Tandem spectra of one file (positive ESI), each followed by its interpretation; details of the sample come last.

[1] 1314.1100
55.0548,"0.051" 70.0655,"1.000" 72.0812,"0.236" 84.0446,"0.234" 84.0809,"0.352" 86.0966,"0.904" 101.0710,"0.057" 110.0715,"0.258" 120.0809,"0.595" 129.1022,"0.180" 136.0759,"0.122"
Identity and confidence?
Fragments with one fitting formula: 136.0759 C8H10NO+, 129.1022 C6H13N2O+, 120.0809 C8H10N+, 110.0715 C5H8N3+, 101.0710 C4H9N2O+, 86.0966 C5H12N+, 84.0809 C5H10N+, 84.0446 C4H6NO+, 72.0812 C4H10N+, 70.0655 C4H8N+, 55.0548 C4H7+. Possible markers: 120.0809 (phenylalanine immonium), 110.0715 (histidine immonium), 86.0966 (leucine or isoleucine immonium). Retention time: 4.6 min.

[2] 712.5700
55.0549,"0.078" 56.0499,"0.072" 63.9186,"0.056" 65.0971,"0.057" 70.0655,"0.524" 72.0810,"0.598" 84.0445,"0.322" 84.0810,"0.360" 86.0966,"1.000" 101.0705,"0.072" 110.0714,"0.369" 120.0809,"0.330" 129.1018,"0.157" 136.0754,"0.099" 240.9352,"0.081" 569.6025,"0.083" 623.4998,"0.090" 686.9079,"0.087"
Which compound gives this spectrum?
Fragments with one fitting formula: 120.0809 C8H10N+, 110.0714 C5H8N3+, 101.0705 C4H9N2O+, 86.0966 C5H12N+, 84.0810 C5H10N+, 84.0445 C4H6NO+, 72.0810 C4H10N+, 70.0655 C4H8N+, 56.0499 C3H6N+, 55.0549 C4H7+. Possible markers: 120.0809 (phenylalanine immonium), 110.0714 (histidine immonium), 86.0966 (leucine or isoleucine immonium). Retention time: 4.7 min.

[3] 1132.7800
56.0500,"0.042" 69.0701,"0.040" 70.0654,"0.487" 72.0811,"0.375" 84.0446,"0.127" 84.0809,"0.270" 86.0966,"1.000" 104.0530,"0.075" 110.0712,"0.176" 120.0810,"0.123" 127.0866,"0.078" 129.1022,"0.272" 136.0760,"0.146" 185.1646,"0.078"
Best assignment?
Fragments with one fitting formula: 136.0760 C8H10NO+, 129.1022 C6H13N2O+, 127.0866 C6H11N2O+, 120.0810 C8H10N+, 110.0712 C5H8N3+, 86.0966 C5H12N+, 84.0809 C5H10N+, 84.0446 C4H6NO+, 72.0811 C4H10N+, 70.0654 C4H8N+. Possible markers: 110.0712 (histidine immonium), 86.0966 (leucine or isoleucine immonium), 84.0809 (lysine or pipecolate immonium). Retention time: 5.4 min.

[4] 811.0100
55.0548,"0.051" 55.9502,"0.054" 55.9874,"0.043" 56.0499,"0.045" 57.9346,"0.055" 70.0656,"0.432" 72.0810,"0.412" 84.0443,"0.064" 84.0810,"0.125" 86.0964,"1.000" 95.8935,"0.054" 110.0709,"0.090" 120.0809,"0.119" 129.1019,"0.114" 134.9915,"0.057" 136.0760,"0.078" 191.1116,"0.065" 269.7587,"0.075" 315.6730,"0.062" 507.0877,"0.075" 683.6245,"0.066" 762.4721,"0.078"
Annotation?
Fragments with one fitting formula: 136.0760 C8H10NO+, 120.0809 C8H10N+, 110.0709 C5H8N3+, 86.0964 C5H12N+, 84.0810 C5H10N+, 84.0443 C4H6NO+, 72.0810 C4H10N+, 70.0656 C4H8N+, 55.0548 C4H7+. Possible markers: 86.0964 (leucine or isoleucine immonium), 70.0656 (proline immonium). Retention time: 5.5 min.

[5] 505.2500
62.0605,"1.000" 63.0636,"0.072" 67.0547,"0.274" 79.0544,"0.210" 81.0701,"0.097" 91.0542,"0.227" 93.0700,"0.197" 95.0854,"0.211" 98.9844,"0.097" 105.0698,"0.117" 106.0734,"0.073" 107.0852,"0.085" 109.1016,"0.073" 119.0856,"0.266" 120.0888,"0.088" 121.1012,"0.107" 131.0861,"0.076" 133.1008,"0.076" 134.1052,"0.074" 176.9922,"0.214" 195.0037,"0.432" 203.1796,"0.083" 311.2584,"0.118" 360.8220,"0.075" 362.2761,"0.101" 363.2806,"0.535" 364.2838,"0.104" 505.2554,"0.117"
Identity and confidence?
Fragments with one fitting formula: 133.1008 C10H13+, 131.0861 C10H11+, 121.1012 C9H13+, 119.0856 C9H11+, 109.1016 C8H13+, 107.0852 C8H11+, 105.0698 C8H9+, 95.0854 C7H11+, 93.0700 C7H9+, 91.0542 C7H7+, 81.0701 C6H9+, 79.0544 C6H7+, 67.0547 C5H7+, 62.0605 C2H8NO+. Possible markers: 91.0542 (benzyl or tropylium). Retention time: 6.0 min.

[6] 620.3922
86.0966,"0.101"(C5H12N+) 125.0000,"0.071"(C2H6O4P+) 184.0734,"1.000"(C5H15NO4P+) 226.9379,"0.051" 227.9356,"0.080" 283.9614,"0.107"
Best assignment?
Best ion formula, uncertain: C31H59NO9P+. Retention time: 6.7 min.

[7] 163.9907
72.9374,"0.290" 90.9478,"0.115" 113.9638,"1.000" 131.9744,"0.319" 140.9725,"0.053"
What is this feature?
Likely inorganic or metal-containing ion. Estimated probability 0.80. Retention time: 12.0 min.

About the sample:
Sample origin: Mus musculus
Instrument: Q Exactive
Preparation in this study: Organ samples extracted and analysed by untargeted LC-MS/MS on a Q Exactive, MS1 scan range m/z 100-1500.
Sex: female
Project: ABX 3D Mouse Plates 22-28
